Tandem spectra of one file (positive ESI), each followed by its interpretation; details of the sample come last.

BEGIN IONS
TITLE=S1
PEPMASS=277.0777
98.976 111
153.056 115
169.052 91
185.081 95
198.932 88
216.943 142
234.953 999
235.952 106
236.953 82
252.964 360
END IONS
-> Best ion formula, uncertain: C12H13N4O2S+. This scan alone may not settle the call. Much of the strong signal is not assigned to this ion. Eluted at 144 s.

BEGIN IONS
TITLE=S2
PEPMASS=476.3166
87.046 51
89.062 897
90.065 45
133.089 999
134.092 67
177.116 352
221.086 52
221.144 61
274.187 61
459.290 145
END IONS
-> Mass differences fit NH3 to 459.290. By mass alone: 89.062 C4H9O2+. Possible markers: 89.062 (polyethylene glycol unit). Eluted at 186 s.

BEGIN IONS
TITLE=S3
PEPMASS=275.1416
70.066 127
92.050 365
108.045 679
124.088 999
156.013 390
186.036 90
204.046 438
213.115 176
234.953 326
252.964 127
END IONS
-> By mass alone: 70.066 C4H8N+. Eluted at 154 s.

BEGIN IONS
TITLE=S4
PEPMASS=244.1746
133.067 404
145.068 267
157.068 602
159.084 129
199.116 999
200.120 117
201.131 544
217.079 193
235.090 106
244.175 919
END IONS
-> Ranked ion formulas (unconfirmed): C13H26NOS+, score 0.73. The first would be C13H25NOS as [M+H]+. Under C13H26NOS+: fragment formulas: 201.131 C11H21OS+, 199.116 C11H19OS+, 159.084 C8H15OS+, 157.068 C8H13OS+, 145.068 C7H13OS+, 133.067 C6H13OS+. Mass differences fit C2H7N to 199.116. Eluted at 183 s.

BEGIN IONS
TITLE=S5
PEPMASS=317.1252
105.034 429 C7H5O+
149.061 999 C9H9O2+ loss of C5H12O6
150.065 95
167.072 158 C9H11O3+ loss of C5H10O5
178.064 150
182.059 279
185.082 152 C9H13O4+ loss of C5H8O4
194.060 304
197.082 303 C10H13O4+ loss of C4H8O4
209.084 83
END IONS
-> C14H21O8+; most likely C14H20O8 as [M+H]+. No structure assigned. This scan alone may not settle the call. Estimated probability 0.71. Eluted at 148 s.

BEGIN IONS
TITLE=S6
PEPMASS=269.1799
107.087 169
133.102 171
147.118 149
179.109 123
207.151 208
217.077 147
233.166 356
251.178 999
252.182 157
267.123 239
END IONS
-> By mass alone: 107.087 C8H11+. Eluted at 160 s.

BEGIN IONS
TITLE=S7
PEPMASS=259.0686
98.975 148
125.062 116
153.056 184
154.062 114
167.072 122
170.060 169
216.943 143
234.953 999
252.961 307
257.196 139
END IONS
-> By mass alone: 125.062 C7H9O2+. Eluted at 146 s.

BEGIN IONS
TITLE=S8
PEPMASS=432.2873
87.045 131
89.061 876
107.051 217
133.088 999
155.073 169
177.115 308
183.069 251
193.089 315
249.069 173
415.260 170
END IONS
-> Mass differences fit NH3 to 415.260. By mass alone: 89.061 C4H9O2+, 87.045 C4H7O2+. Possible markers: 89.061 (polyethylene glycol unit). Eluted at 178 s.

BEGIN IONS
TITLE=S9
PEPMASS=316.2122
102.091 270 C5H12NO+
105.034 311 C7H5O+
123.117 124 C9H15+ loss of C7H15NO5
149.060 999 C9H9O2+ loss of C7H21NO3
150.064 101
153.053 29
153.141 28
235.052 27
261.131 55
316.213 44 C16H30NO5+ (precursor)
END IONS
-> C16H30NO5+; most likely C16H29NO5 as [M+H]+. No structure assigned. This scan alone may not settle the call. Estimated probability 0.81. Eluted at 131 s.
Ranked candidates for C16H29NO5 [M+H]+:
  COC(=O)CCC(=O)OCCN1C(C)(C)CC(O)CC1(C)C (0.09)
  CC1(C)CC(OC(=O)CCCC(=O)O)CC(C)(C)N1CCO (in silico) (0.03)
  not listed (0.88)

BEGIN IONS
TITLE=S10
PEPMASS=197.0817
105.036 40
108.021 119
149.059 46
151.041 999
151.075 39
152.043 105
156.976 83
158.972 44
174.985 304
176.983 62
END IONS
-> Best ion formula, uncertain: C10H13O4+. Much of the strong signal is not assigned to this ion. Eluted at 135 s.

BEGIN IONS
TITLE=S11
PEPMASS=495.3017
112.113 61 C7H14N+
155.120 137
225.094 62 C15H13O2+
283.155 283 C16H19N4O+
421.219 93
452.259 63 C26H34N3O4+ loss of C2H5N
466.275 289 C27H36N3O4+ loss of CH3N
467.277 99
478.276 101 C28H36N3O4+ loss of NH3
495.302 999 C28H39N4O4+ (precursor)
END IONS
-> C28H39N4O4+; most likely C28H38N4O4 as [M+H]+. No structure assigned. This scan alone may not settle the call. Estimated probability 0.88. Eluted at 169 s.
Ranked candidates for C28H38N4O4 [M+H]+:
  O=C1CC2NCCCNCCCCN(CCCN1)C(=O)CCc1ccc(O)c(c1)Oc1ccc2cc1 (in silico) (0.15)
  not listed (0.85)

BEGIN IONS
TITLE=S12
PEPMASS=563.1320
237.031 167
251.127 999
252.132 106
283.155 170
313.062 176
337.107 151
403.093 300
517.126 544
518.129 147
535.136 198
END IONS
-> Mass differences fit CO to 535.136, CH2O2 to 517.126. Eluted at 149 s.

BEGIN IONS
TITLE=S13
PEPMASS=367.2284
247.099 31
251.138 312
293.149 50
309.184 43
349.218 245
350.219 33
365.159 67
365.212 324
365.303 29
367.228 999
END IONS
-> Ranked ion formulas (unconfirmed): C17H36O6P+, score 0.36. Mass differences fit H2O to 349.218. Eluted at 227 s.

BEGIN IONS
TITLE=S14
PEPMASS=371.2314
89.061 999 C4H9O2+
121.067 275 C8H9O+
133.088 688 C6H13O3+
177.113 147 C8H17O4+ loss of C8H18O5
179.109 99 C11H15O2+ loss of C5H20O7
205.022 156
223.031 319
241.042 393
351.183 102
369.197 219
END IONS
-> Likely Octaethylene glycol, OCCOCCOCCOCCOCCOCCOCCOCCO or a close isomer (C16H34O9, [M+H]+). Estimated probability 0.77. Eluted at 168 s.
Ranked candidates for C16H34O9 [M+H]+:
  Octaethylene glycol, OCCOCCOCCOCCOCCOCCOCCOCCO (0.20)
  not listed (0.80)

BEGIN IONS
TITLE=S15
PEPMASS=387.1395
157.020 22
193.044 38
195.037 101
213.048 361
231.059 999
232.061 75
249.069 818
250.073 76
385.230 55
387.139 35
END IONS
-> Likely metal adduct ion. Estimated probability 0.60. Eluted at 180 s.

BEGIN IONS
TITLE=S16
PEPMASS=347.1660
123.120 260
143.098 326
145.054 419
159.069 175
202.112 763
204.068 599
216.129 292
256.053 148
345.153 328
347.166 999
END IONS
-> No annotation. Eluted at 190 s.

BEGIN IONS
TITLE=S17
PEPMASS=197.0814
91.052 54
95.053 98
108.022 129
125.006 74
151.041 999 C8H7O3+ loss of C2H6O
152.089 55
156.973 200
174.984 465
176.981 124
194.993 61
END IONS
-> Best ion formula, uncertain: C10H13O4+. Estimated probability 0.64. Eluted at 130 s.
Ranked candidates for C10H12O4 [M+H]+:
  Ethyl vanillate, CCOC(=O)c1ccc(O)c(OC)c1 (0.29)
  not listed (0.71)

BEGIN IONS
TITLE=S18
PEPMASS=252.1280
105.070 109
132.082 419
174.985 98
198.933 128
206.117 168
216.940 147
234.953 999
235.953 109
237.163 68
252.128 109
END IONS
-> Likely inorganic or metal-containing ion. This scan alone may not settle the call. Estimated probability 0.72. Eluted at 134 s.

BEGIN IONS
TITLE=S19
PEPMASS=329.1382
159.041 126
185.056 126
203.065 194
211.071 142
229.084 304 C14H13O3+ loss of C5H8O2
247.094 526 C14H15O4+ loss of C5H6O
283.130 402
301.142 999 C18H21O4+ loss of CO
302.149 115
319.153 120
END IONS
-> C19H21O5+; most likely C19H20O5 as [M+H]+. No structure assigned. This scan alone may not settle the call. Estimated probability 0.79. Eluted at 201 s.
Ranked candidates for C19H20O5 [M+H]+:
  O=C1CCc2ccc(O)c(c2)-c2cc(ccc2O)CC(O)C(O)C1 (0.09)
  Casuarinondiol, O=C1CCC(O)Cc2ccc(O)c(c2)-c2cc(ccc2O)CC1O (0.06)
  O=C1CCc2ccc(O)c(c2)-c2cc(ccc2O)CC(O)CC1O (0.05)
  not listed (0.80)

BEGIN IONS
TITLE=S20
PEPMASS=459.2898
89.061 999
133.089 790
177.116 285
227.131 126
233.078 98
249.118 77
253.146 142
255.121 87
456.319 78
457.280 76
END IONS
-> By mass alone: 89.061 C4H9O2+. Possible markers: 89.061 (polyethylene glycol unit). Eluted at 186 s.

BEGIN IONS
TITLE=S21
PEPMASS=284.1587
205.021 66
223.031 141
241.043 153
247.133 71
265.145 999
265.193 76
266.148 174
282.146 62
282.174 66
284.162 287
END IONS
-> Ranked ion formulas (unconfirmed): C13H22N3O4+, score 0.48. Eluted at 174 s.

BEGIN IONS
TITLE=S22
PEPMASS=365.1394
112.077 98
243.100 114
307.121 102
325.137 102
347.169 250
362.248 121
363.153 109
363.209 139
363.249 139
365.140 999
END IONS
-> Best ion formula, uncertain: C20H22NaO5+. This ion alone may not settle the call. Eluted at 162 s.

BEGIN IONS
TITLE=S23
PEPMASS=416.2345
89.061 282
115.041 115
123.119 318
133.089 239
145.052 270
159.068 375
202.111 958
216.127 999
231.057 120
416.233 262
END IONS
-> By mass alone: 123.119 C9H15+, 89.061 C4H9O2+. Possible markers: 89.061 (polyethylene glycol unit). Eluted at 177 s.

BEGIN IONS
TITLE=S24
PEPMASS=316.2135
81.070 67 C6H9+
102.092 999 C5H12NO+
105.034 403 C7H5O+
115.040 150 C5H7O3+
123.117 318 C9H15+ loss of C7H15NO5
128.108 119 C7H14NO+ loss of C9H16O4
149.060 948 C9H9O2+ loss of C7H21NO3
150.064 76
194.058 61
316.214 191 C16H30NO5+ (precursor)
END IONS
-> C16H30NO5+; most likely C16H29NO5 as [M+H]+. No structure assigned. This scan alone may not settle the call. Estimated probability 0.84. Eluted at 140 s.
Ranked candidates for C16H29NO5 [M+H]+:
  COC(=O)CCC(=O)OCCN1C(C)(C)CC(O)CC1(C)C (0.09)
  CC1(C)CC(OC(=O)CCCC(=O)O)CC(C)(C)N1CCO (in silico) (0.03)
  not listed (0.88)

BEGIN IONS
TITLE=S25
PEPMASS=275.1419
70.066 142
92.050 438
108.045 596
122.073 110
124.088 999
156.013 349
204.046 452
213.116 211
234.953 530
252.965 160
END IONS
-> By mass alone: 70.066 C4H8N+. Eluted at 152 s.

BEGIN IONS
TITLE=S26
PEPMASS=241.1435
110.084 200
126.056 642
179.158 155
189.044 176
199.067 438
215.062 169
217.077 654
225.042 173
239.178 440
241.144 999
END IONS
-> No annotation. Eluted at 157 s.

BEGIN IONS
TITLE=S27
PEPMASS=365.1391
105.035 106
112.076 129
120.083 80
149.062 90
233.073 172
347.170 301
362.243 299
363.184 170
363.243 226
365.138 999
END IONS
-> Best ion formula, uncertain: C20H22NaO5+. This ion alone may not settle the call. Eluted at 163 s.

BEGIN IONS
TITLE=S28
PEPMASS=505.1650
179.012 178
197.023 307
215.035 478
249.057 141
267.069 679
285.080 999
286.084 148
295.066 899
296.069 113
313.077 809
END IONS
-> Ranked ion formulas (unconfirmed): C24H29N2O8S+, score 0.36. Eluted at 222 s.

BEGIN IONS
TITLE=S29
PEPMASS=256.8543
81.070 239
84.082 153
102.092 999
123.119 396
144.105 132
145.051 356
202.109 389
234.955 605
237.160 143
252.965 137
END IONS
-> No annotation. Eluted at 165 s.

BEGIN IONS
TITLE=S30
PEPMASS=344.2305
89.061 999 C4H9O2+ from *CCOCCO
105.034 473 C7H5O+
133.087 872 C6H13O3+ from *CCOCCOCCO
163.077 510 C10H11O2+ loss of C4H23NO6
177.115 194
199.064 116
217.075 189
243.056 237
261.066 411
327.204 148 C14H31O8+ loss of NH3
END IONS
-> [M+NH4]+ of C14H30O8, probably heptaethylene glycol, OCCOCCOCCOCCOCCOCCOCCO. Estimated probability 0.72. Eluted at 153 s.
Ranked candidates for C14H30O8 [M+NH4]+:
  heptaethylene glycol, OCCOCCOCCOCCOCCOCCOCCO (0.72)
  not listed (0.28)

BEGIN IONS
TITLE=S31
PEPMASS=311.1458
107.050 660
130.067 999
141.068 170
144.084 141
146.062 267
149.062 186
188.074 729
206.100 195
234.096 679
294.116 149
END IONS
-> Ranked ion formulas (unconfirmed): C15H23N2O3S+, score 0.16. Eluted at 175 s.

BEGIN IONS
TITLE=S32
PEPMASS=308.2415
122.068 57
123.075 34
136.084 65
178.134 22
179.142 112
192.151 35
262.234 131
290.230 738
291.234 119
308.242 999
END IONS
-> Ranked ion formulas (unconfirmed): C15H34NO5+, score 0.51. The first would be C15H33NO5 as [M+H]+. Under C15H34NO5+: fragments: 290.230 C15H32NO4+, 179.142 C12H19O+. Mass differences fit H2O to 290.230, CH2O2 to 262.234. Eluted at 251 s.

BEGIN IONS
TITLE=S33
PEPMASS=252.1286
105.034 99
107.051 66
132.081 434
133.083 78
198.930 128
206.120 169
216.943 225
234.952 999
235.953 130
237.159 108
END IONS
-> Likely inorganic or metal-containing ion. This scan alone may not settle the call. Estimated probability 0.77. Eluted at 133 s.

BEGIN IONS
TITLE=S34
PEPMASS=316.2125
81.070 33
102.091 270 C5H12NO+
105.034 379 C7H5O+
106.038 25
123.117 92 C9H15+ loss of C7H15NO5
128.108 51 C7H14NO+ loss of C9H16O4
149.060 999 C9H9O2+ loss of C7H21NO3
150.063 129
261.129 47
316.212 60 C16H30NO5+ (precursor)
END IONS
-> C16H30NO5+; most likely C16H29NO5 as [M+H]+. No structure assigned. This scan alone may not settle the call. Estimated probability 0.85. Eluted at 132 s.
Ranked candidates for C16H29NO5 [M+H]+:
  COC(=O)CCC(=O)OCCN1C(C)(C)CC(O)CC1(C)C (0.09)
  CC1(C)CC(OC(=O)CCCC(=O)O)CC(C)(C)N1CCO (in silico) (0.03)
  not listed (0.88)

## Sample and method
Organism: Homo sapiens
Instrument: impact
Method: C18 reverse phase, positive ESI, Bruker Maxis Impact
Clinical group: healthy
Material: feces
Extract: methanol-water (1:1)
Data set: SEED Grants - - Fecal
Repository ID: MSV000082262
